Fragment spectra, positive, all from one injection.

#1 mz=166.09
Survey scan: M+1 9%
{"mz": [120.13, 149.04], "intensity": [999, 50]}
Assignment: Best ion formula, uncertain: C9H12NO2+. A better scan would help confirm this. Observed at 14.4 min. CE 35.

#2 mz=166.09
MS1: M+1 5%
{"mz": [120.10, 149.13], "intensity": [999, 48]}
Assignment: Best ion formula, uncertain: C9H12NO2+. A better scan would help confirm this. Observed at 14.1 min. CE 35.

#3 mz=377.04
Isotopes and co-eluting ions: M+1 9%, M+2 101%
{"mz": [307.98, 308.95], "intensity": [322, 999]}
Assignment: Reads as inorganic or metal-containing ion. A better scan would help confirm this. Observed at 14.0 min. CE 35.

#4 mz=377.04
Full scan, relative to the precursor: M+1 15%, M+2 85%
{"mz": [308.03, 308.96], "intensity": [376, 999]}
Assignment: Reads as inorganic or metal-containing ion. A better scan would help confirm this. Observed at 14.0 min. CE 35.

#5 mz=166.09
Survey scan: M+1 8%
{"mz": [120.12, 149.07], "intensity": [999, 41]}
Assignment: Best ion formula, uncertain: C9H12NO2+. A better scan would help confirm this. Observed at 14.2 min. CE 35.

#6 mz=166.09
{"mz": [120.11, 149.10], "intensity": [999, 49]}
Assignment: Ion formula C9H12NO2+; adduct and structure open. Observed at 14.1 min. CE 35.

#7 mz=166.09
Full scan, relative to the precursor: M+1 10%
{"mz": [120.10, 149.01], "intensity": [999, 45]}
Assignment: Best ion formula, uncertain: C9H12NO2+. A better scan would help confirm this. Observed at 14.3 min. CE 35.

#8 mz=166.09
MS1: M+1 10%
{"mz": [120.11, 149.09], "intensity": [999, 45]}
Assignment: Best ion formula, uncertain: C9H12NO2+. Observed at 14.3 min. CE 35.

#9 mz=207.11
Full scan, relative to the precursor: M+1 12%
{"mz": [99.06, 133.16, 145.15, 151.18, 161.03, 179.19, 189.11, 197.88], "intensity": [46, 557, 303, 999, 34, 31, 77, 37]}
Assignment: Best ion formula, uncertain: C11H15N2O2+. Another ion of the same compound would help confirm this. Observed at 14.4 min. CE 35.

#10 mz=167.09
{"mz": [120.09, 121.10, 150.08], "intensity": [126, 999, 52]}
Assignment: Best ion formula, uncertain: C9H12NO2+. The selected precursor is its M+1 isotope peak. Observed at 14.3 min. CE 35.

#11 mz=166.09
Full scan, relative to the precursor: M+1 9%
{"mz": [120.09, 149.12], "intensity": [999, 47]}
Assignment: Ion formula C9H12NO2+; adduct and structure open. A better scan would help confirm this. Observed at 14.3 min. CE 35.

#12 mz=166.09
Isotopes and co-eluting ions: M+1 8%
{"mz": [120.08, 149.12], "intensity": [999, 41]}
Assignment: Best ion formula, uncertain: C9H12NO2+. Observed at 14.2 min. CE 35.

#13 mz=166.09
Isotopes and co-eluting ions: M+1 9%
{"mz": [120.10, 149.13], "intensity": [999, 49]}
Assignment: Best ion formula, uncertain: C9H12NO2+. A better scan would help confirm this. Observed at 14.2 min. CE 35.

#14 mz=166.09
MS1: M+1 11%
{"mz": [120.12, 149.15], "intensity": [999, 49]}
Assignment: Best ion formula, uncertain: C9H12NO2+. A better scan would help confirm this. Observed at 14.2 min. CE 35.

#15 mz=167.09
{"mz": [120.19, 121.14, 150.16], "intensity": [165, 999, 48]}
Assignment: Best ion formula, uncertain: C9H12NO2+. The selected precursor is its M+1 isotope peak. Observed at 14.2 min. CE 35.

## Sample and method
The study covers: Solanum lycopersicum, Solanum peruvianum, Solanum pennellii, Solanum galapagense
Instrument: LTQ-FT (Thermo Fisher Scientific)
Sample: cultivar: Micro-Tom; organism: Solanum lycopersicum; tissue: fruit
Title: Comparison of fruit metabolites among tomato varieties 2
